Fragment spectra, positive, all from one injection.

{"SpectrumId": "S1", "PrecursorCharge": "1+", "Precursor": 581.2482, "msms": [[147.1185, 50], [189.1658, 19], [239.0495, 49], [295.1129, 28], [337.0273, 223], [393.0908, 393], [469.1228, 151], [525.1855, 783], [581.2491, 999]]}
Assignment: Mass differences fit C4H8 to 525.1855. Tentative formulas, best first: C25H41O15+ 0.50. The first would be C25H40O15 as [M+H]+. Assuming C25H41O15+: fragment formulas: 525.1855 C21H33O15+, 469.1228 C17H25O15+, 393.0908 C11H21O15+, 337.0273 C7H13O15+, 147.1185 C11H15+. Observed at 1940 s.

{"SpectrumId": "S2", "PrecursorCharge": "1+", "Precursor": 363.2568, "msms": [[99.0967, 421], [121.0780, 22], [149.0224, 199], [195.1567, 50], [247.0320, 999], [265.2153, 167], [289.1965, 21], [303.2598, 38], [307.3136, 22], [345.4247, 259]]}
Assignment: Ion formula C22H35O4+; adduct and structure open. A better scan would help confirm this. Much of the strong signal is not assigned to this ion. Observed at 1951 s.

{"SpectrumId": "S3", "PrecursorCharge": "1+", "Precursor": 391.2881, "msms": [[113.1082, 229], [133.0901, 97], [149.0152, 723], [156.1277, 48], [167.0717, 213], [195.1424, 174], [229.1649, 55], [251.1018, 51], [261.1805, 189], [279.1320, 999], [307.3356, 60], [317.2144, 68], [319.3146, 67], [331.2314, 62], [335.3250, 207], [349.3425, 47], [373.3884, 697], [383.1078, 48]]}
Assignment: Tentative composition C24H39O4+. A better scan would help confirm this. Much of the strong signal is not assigned to this ion. Observed at 1956 s.

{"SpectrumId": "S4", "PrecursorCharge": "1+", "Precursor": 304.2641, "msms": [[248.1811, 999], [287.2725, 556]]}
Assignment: Ion formula C18H35NNaO+; adduct and structure open. This ion alone may not settle the call. Observed at 1977 s.

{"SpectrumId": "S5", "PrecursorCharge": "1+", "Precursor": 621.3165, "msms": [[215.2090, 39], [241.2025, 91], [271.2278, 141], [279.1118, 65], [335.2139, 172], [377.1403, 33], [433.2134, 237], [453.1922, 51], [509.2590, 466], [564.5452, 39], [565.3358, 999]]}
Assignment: Ion formula C33H51O7P2+; adduct and structure open. A better scan would help confirm this. Observed at 1977 s.

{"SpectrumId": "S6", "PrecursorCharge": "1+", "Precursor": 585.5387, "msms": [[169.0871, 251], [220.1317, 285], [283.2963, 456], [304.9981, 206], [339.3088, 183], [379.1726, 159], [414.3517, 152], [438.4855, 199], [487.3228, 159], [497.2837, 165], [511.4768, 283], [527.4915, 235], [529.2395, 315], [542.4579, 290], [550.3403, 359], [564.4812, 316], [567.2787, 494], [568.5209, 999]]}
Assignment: Tentative composition C36H70N2NaO2+. This ion alone may not settle the call. Observed at 1978 s.

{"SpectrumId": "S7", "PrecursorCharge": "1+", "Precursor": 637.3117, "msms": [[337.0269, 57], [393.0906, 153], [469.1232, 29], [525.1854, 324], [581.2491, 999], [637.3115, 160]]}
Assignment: Mass differences fit C4H8 to 581.2491. Tentative formulas, best first: C29H49O15+ 0.38. Observed at 1986 s.

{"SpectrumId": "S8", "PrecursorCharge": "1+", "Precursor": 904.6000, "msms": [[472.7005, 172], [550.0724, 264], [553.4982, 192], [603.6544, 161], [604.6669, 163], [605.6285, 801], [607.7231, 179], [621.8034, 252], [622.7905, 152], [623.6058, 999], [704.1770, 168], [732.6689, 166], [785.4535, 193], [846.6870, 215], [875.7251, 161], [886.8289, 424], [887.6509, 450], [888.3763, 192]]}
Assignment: Tentatively the lipid PI 38:4 (C47H83O13P, [M+NH4]+). Observed at 1988 s.

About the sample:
Organism: Mus musculus
MS platform: LTQ Orbitrap Velos
Preparation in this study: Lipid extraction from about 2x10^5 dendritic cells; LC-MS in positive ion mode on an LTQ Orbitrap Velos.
This injection: method: lipidomics, positive mode, LTQ Orbitrap Velos; time: 0 h; treatment: untreated; material: dendritic cells
Data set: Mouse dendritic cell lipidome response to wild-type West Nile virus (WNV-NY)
